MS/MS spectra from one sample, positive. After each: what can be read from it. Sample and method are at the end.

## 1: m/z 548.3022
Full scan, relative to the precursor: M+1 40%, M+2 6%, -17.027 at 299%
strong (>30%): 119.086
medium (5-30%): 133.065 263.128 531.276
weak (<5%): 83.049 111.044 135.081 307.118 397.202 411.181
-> Precursor loses NH3 to 531.276. Low-mass fragments fit 119.086 C9H11+. Candidate ion formulas, none certain: C28H47NNaO6S+ 0.12; C33H42NO6+ 0.09. Elutes at 51 s. CE 35.

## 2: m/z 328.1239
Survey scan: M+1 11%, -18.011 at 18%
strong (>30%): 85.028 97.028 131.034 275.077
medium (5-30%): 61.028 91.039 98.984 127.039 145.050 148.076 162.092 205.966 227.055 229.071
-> Tentative composition C11H22NO10+. Confidence 0.65. Elutes at 341 s. CE 35.
Peaks: m/z 275.077 C11H15O8+; m/z 229.071 C10H13O6+; m/z 227.055 C10H11O6+; m/z 162.092 C10H12NO+; m/z 145.050 C6H9O4+; m/z 131.034 C5H7O4+; m/z 127.039 C6H7O3+; m/z 97.028 C5H5O2+; m/z 91.039 C3H7O3+; m/z 85.028 C4H5O2+; m/z 61.028 C2H5O2+

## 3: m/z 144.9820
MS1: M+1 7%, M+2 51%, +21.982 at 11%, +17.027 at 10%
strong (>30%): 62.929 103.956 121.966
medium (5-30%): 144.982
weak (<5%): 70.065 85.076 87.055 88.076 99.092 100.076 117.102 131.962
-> Reads as inorganic or metal-containing ion. A better scan would help confirm this. Confidence 0.78. Elutes at 237 s. CE 35.

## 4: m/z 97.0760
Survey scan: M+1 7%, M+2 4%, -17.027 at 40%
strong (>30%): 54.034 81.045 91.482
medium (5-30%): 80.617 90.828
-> C5H9N2+; most likely C5H8N2 as [M+H]+. No structure assigned. A better scan would help confirm this. Confidence 0.88. Elutes at 453 s. CE 35.
Peaks: m/z 81.045 C4H5N2+; m/z 54.034 C3H4N+
Chance of each structure for C5H8N2 [M+H]+: 3,5-Dimethylpyrazole, Cc1cc(C)[nH]n1, p=40%; 1,2-Dimethylimidazole, Cc1nccn1C, p=11%; 1,5-Dimethyl-1H-imidazole, Cc1cncn1C, p=4%; something else, p=45%

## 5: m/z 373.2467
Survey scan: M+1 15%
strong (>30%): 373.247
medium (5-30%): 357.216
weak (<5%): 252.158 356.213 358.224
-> Composition C25H30N3+; not identified further. The selected precursor is its M+1 isotope peak. Elutes at 151 s. CE 35.

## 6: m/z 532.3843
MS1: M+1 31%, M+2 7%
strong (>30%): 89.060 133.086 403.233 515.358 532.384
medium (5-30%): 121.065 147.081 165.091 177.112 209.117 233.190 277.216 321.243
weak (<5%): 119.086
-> [M+NH4]+ of C28H50O8, probably CC(C)(C)CC(C)(C)c1ccc(OCCOCCOCCOCCOCCOCCOCCO)cc1. Confidence 0.74. Elutes at 60 s. CE 35.
Peaks: m/z 532.384 precursor; m/z 515.358 C28H51O8+; m/z 403.233 C20H35O8+; m/z 277.216 C18H29O2+; m/z 233.190 C16H25O+; m/z 209.117 C12H17O3+; m/z 165.091 C10H13O2+; m/z 147.081 C10H11O+; m/z 121.065 C8H9O+; m/z 119.086 C9H11+
Chance of each structure for C28H50O8 [M+NH4]+: CC(C)(C)CC(C)(C)c1ccc(OCCOCCOCCOCCOCCOCCOCCO)cc1, p=74%; CCCCCC(C)(C)c1ccc(OCCOCCOCCOCCOCCOCCOCCO)cc1, p=4%; something else, p=22%

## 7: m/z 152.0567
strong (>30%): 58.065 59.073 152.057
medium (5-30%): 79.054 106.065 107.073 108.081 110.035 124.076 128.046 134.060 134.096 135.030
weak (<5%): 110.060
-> Precursor loses NH3 to 135.030. Low-mass fragments fit 135.030 C5H3N4O+, 110.060 C6H8NO+, 110.035 C4H4N3O+, 106.065 C7H8N+, 79.054 C6H7+, 58.065 C3H8N+. The spectrum may be mixed. Elutes at 376 s. CE 35.

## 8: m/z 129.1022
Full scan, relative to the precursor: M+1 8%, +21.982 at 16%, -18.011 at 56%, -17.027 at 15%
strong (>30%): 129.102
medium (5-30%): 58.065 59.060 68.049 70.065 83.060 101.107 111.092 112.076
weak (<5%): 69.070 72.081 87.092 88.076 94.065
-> C6H13N2O+; most likely C6H12N2O as [M+H]+. No structure assigned. A better scan would help confirm this. Confidence 0.77. Elutes at 134 s. CE 35.
Peaks: m/z 129.102 precursor; m/z 112.076 C6H10NO+; m/z 111.092 C6H11N2+; m/z 101.107 C5H13N2+; m/z 94.065 C6H8N+; m/z 88.076 C4H10NO+; m/z 87.092 C4H11N2+; m/z 83.060 C4H7N2+; m/z 72.081 C4H10N+; m/z 70.065 C4H8N+; m/z 69.070 C5H9+; m/z 68.049 C4H6N+; m/z 59.060 C2H7N2+; m/z 58.065 C3H8N+
Chance of each structure for C6H12N2O [M+H]+: 3-(ethylhydrazinylidene)butan-2-one, CCNN=C(C)C(C)=O, p=31%; something else, p=69%

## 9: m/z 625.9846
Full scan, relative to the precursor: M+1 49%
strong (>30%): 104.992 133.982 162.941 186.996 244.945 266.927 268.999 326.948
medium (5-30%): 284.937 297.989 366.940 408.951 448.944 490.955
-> Reads as inorganic or metal-containing ion. Confidence 0.80. Elutes at 423 s. CE 35.

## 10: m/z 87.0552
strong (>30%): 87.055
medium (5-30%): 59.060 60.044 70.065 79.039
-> C3H7N2O+; most likely C3H6N2O as [M+H]+. No structure assigned. Confidence 0.75. Elutes at 227 s. CE 35.
Peaks: m/z 87.055 precursor; m/z 60.044 C2H6NO+; m/z 59.060 C2H7N2+
Chance of each structure for C3H6N2O [M+H]+: 1-amino-3-methylaziridin-2-one, CC1C(=O)N1N, p=7%; 3-(methylamino)aziridin-2-one, CNC1NC1=O, p=5%; something else, p=88%

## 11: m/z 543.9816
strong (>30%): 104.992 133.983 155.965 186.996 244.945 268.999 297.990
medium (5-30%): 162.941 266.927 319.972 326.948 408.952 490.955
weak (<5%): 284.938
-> Reads as inorganic or metal-containing ion. Confidence 0.80. Elutes at 423 s. CE 35.

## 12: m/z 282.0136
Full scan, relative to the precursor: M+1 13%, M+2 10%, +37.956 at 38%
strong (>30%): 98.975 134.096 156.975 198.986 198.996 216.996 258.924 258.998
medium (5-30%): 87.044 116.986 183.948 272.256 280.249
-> Unknown. Elutes at 585 s. CE 35.

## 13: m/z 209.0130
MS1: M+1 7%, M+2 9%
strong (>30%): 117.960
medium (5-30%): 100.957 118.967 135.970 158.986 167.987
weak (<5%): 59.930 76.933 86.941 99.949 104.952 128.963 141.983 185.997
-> Reads as inorganic or metal-containing ion. Confidence 0.80. Elutes at 45 s. CE 35.

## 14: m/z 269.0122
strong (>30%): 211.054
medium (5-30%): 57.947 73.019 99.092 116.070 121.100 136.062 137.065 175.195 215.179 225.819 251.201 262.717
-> No annotation. Elutes at 361 s. CE 35.

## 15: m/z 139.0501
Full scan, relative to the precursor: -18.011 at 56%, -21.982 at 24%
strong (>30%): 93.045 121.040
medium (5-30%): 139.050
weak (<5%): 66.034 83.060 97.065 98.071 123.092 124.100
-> Tentatively Urocanic acid, O=C(O)C=Cc1cnc[nH]1 (C6H6N2O2, [M+H]+). Likely class: Azoles. Confidence 0.61. Elutes at 168 s. CE 35.
Peaks: m/z 139.050 precursor; m/z 121.040 C6H5N2O+; m/z 93.045 C5H5N2+; m/z 83.060 C4H7N2+; m/z 66.034 C4H4N+
Chance of each structure for C6H6N2O2 [M+H]+: Urocanic acid, O=C(O)C=Cc1cnc[nH]1, p=61%; something else, p=39%

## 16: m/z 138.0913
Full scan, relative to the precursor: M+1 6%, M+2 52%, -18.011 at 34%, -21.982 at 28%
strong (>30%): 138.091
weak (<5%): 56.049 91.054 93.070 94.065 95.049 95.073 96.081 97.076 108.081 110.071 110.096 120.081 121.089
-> C8H12NO+; most likely C8H11NO as [M+H]+. No structure assigned. Confidence 0.72. Elutes at 99 s. CE 35.
Peaks: m/z 138.091 precursor; m/z 121.089 C8H11N+•; m/z 120.081 C8H10N+; m/z 110.096 C7H12N+; m/z 108.081 C7H10N+; m/z 96.081 C6H10N+; m/z 95.049 C6H7O+; m/z 94.065 C6H8N+; m/z 93.070 C7H9+; m/z 91.054 C7H7+; m/z 56.049 C3H6N+

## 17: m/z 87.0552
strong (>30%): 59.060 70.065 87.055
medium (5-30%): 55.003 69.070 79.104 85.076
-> Tentative composition C3H7N2O+. The spectrum may be mixed. Elutes at 339 s. CE 35.

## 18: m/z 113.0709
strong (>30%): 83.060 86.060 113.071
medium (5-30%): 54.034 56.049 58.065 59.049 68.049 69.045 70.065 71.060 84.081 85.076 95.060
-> C5H9N2O+; most likely C5H8N2O as [M+H]+. No structure assigned. Confidence 0.84. The spectrum may be mixed. Elutes at 132 s. CE 35.
Peaks: m/z 113.071 precursor; m/z 95.060 C5H7N2+; m/z 86.060 C4H8NO+; m/z 85.076 C4H9N2+; m/z 83.060 C4H7N2+; m/z 71.060 C3H7N2+; m/z 70.065 C4H8N+; m/z 69.045 C3H5N2+; m/z 68.049 C4H6N+; m/z 59.049 C3H7O+; m/z 58.065 C3H8N+; m/z 56.049 C3H6N+; m/z 54.034 C3H4N+

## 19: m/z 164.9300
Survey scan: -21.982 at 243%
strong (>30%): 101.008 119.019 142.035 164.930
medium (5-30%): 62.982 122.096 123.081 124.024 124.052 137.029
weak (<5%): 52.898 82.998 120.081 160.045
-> Not annotated. Elutes at 507 s. CE 35.

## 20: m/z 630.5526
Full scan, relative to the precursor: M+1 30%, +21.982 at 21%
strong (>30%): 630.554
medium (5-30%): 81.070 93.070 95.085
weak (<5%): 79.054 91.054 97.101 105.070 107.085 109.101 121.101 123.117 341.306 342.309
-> Low-mass fragments fit 123.117 C9H15+, 121.101 C9H13+, 109.101 C8H13+, 107.085 C8H11+, 105.070 C8H9+, 97.101 C7H13+, 95.085 C7H11+, 93.070 C7H9+, 91.054 C7H7+, 81.070 C6H9+, 79.054 C6H7+. Often a marker: 91.054 (benzyl or tropylium); isomers are possible. Elutes at 295 s. CE 35.

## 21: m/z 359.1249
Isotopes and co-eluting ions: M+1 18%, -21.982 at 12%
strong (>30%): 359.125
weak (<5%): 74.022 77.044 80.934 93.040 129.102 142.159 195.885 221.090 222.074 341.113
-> Precursor loses H2O to 341.113. Low-mass fragments fit 142.159 C9H20N+, 129.102 C6H13N2O+. Elutes at 480 s. CE 35.

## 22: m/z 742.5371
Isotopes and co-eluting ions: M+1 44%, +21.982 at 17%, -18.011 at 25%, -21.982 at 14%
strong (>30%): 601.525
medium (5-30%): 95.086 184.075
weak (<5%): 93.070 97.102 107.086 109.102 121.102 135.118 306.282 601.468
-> Composition C41H77NO8P+; not identified further. Elutes at 272 s. CE 35.

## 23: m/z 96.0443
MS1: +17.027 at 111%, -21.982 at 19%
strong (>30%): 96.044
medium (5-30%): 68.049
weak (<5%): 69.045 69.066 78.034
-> C5H6NO+; most likely C5H5NO as [M+H]+. No structure assigned. A better scan would help confirm this. Confidence 0.91. Elutes at 448 s. CE 35.
Peaks: m/z 96.044 precursor; m/z 78.034 C5H4N+; m/z 68.049 C4H6N+
Chance of each structure for C5H5NO [M+H]+: 3-hydroxypyridine, Oc1cccnc1, p=28%; 2-Pyridone, O=c1cccc[nH]1, p=10%; 4-Pyridinol, O=c1cc[nH]cc1, p=9%; something else, p=53%

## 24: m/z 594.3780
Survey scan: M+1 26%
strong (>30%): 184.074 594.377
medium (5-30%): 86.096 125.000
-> Probably PC 21:1;O, C29H56NO9P, as [M+H]+. Confidence 0.84. Elutes at 284 s. CE 35.
Peaks: m/z 594.377 precursor; m/z 184.074 C5H15NO4P+; m/z 125.000 C2H6O4P+; m/z 86.096 C5H12N+

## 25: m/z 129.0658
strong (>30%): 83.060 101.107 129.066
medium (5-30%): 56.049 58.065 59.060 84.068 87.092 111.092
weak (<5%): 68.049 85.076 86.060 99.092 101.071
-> Tentative composition C5H9N2O2+. The call may need more than this one scan. Confidence 0.84. The spectrum may be mixed. Elutes at 473 s. CE 35.
Peaks: m/z 129.066 precursor; m/z 86.060 C4H8NO+; m/z 85.076 C4H9N2+; m/z 83.060 C4H7N2+; m/z 59.060 C2H7N2+; m/z 58.065 C3H8N+; m/z 56.049 C3H6N+

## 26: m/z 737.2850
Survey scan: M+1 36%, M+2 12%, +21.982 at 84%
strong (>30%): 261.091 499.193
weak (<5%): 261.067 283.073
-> Candidate ion formulas, none certain: C36H51O12P2+ 0.45; C37H45N4O10S+ 0.13. Elutes at 443 s. CE 35.

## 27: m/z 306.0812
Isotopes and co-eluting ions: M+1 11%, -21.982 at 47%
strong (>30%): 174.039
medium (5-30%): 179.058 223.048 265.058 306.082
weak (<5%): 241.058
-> C10H13N5NaO5+; most likely C10H13N5O5 as [M+Na]+. No structure assigned. Another ion of the same compound would help confirm this. Confidence 0.87. Elutes at 367 s. CE 35.
Peaks: m/z 306.082 precursor; m/z 174.039 C5H5N5NaO+

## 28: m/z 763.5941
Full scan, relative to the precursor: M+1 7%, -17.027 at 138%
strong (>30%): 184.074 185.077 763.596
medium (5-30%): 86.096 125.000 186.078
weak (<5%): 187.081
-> Tentative composition C41H84N2O8P+. Confidence 0.68. Elutes at 258 s. CE 35.
Peaks: m/z 763.596 precursor; m/z 184.074 C5H15NO4P+; m/z 125.000 C2H6O4P+; m/z 86.096 C5H12N+

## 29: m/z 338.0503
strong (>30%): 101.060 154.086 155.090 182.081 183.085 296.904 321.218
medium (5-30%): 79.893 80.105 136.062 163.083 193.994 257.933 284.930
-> Low-mass fragments fit 154.086 C8H12NO2+, 136.062 C5H6N5+, 101.060 C5H9O2+. Often a marker: 136.062 (protonated adenine); isomers are possible. Elutes at 339 s. CE 35.

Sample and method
Source: Homo sapiens
MS platform: Thermo Orbitrap Fusion Lumos Tribrid
Study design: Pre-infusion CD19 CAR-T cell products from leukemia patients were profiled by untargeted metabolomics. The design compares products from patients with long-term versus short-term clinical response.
This injection: material: pre-infusion CD19 CAR-T cells; method: HILIC positive mode; clinical group: leukemia; outcome: Short term responders; sample source: CAR-T cells
Data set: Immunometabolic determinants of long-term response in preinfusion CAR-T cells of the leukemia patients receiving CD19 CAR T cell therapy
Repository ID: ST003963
